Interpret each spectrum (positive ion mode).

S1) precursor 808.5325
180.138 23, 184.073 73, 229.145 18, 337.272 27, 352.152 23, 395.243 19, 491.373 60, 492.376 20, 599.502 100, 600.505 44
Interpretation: No confident formula. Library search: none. Retention time: 450 s.

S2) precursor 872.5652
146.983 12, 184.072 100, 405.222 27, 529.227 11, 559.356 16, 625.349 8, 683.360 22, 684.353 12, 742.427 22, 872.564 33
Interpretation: Tentative composition C46H83NO12P+. Retention time: 450 s.

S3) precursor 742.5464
126.092 26 C7H12NO+, 138.092 88 C8H12NO+, 156.103 33, 254.249 28 C16H32NO+, 272.259 28 C16H34NO2+, 273.220 29 C19H29O+, 290.246 100, 392.317 53 C24H42NO3+, 410.323 30, 603.539 23 C39H71O4+
Interpretation: A weak lead: HexCer 35:3;O4, C41H75NO10, [M+H]+. A better scan would help confirm this. Estimated probability 0.62. Retention time: 483 s.

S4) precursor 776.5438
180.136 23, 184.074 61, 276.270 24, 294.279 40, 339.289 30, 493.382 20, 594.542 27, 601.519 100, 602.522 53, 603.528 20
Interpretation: No confident formula. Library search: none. Retention time: 515 s.

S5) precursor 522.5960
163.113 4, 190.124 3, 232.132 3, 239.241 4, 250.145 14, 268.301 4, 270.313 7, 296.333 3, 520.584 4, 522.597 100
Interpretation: Tentative composition C36H76N+. Retention time: 524 s.

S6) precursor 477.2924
145.097 20, 146.109 8, 147.118 11, 251.046 11, 253.043 100, 256.298 15, 271.064 8, 309.102 46, 310.099 11, 365.167 31 C20H27FO3P+
Interpretation: Tentative composition C28H43FO3P+. Estimated probability 0.51. Retention time: 533 s.

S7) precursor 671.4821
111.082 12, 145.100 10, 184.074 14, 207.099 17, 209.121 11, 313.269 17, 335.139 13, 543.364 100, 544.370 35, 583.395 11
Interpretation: No confident formula. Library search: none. Retention time: 536 s.

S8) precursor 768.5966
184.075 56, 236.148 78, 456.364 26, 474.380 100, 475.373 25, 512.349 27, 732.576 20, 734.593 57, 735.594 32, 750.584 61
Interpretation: Losses from the precursor: 2 H2O to 732.576. No confident formula. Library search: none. Retention time: 537 s.

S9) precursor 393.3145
134.098 5, 197.132 7 C15H17+, 224.155 9, 241.164 7, 253.157 20, 254.165 6, 267.175 8 C19H23O+, 268.182 100 C19H24O+•, 269.188 18, 393.313 33 C28H41O+ precursor
Interpretation: Tentative composition C28H41O+. A better scan would help confirm this. Estimated probability 0.78. Retention time: 539 s.
Chance of each structure: 1alpha,25-dihydroxyvitamin D2, C=C1C(=CC=C2CCCC3(C)C2CCC3C(C)C=CC(C)C(C)(C)O)CC(O)CC1O as [M+H-2H2O]+, p=16%; ergosta-7,9(11),22-trien-3beta,5beta,6beta-triol, CC(C)C(C)C=CC(C)C1CCC2C3=CC(O)C4(O)CC(O)CCC4(C)C3=CCC21C as [M+H-2H2O]+, p=5%; C=C(C=CC(C)C1CCC2C3=CC=C4CCCCC4(C)C3CCC21C)C(C)C=O as [M+H]+, p=4%; not listed, p=75%

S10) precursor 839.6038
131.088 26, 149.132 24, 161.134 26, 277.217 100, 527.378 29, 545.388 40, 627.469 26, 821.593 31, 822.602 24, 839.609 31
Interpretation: Losses from the precursor: H2O to 821.593. Small ions: 149.132 C11H17+. No confident formula. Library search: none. Retention time: 549 s.

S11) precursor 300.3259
145.106 6, 200.117 5, 211.147 5, 254.285 100 C17H36N+ (loss of C2H6O), 255.291 14, 256.288 7, 271.172 5, 298.347 27, 300.329 25 C19H42NO+ precursor
Interpretation: Tentative composition C19H42NO+. May be an in-source fragment. Estimated probability 0.71. Retention time: 564 s.

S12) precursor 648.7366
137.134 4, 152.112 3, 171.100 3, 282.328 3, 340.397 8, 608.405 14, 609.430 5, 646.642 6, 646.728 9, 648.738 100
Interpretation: Tentative composition C45H94N+. A better scan would help confirm this. Retention time: 579 s.

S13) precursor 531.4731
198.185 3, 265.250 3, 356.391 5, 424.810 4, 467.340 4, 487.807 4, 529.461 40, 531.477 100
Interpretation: Tentative formulas, best first: C30H63N2O5+ (score 0.08, explains 58%). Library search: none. Retention time: 580 s.

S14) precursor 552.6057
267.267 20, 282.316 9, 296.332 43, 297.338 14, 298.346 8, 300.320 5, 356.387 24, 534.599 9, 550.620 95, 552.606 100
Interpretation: Tentative composition C37H78NO+. Retention time: 604 s.

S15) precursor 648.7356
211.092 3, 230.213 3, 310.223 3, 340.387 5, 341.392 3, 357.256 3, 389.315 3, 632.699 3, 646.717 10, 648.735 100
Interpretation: Tentative composition C45H94N+. A better scan would help confirm this. Retention time: 628 s.

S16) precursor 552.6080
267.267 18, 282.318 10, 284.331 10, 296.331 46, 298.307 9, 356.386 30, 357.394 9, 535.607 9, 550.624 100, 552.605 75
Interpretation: Tentative composition C37H78NO+. Retention time: 668 s.

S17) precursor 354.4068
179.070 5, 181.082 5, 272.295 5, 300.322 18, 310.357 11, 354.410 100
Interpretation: Tentative composition C24H52N+. A better scan would help confirm this. Retention time: 668 s.

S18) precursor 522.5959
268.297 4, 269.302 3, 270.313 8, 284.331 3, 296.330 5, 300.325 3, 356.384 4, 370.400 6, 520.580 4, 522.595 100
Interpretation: Tentative composition C36H76N+. Retention time: 698 s.

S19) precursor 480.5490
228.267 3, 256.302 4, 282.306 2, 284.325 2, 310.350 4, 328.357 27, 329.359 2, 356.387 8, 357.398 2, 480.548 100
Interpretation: Tentative composition C33H70N+. A better scan would help confirm this. Retention time: 703 s.

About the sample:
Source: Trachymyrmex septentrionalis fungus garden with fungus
Mass spectrometer: maXis
Study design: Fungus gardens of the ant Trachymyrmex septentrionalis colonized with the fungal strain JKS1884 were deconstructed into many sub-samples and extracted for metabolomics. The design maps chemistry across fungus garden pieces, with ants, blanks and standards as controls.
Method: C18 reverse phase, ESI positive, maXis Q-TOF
Material: fungus garden
Strain: JKS1884
Extract: dichloromethane-methanol 2:1
Title: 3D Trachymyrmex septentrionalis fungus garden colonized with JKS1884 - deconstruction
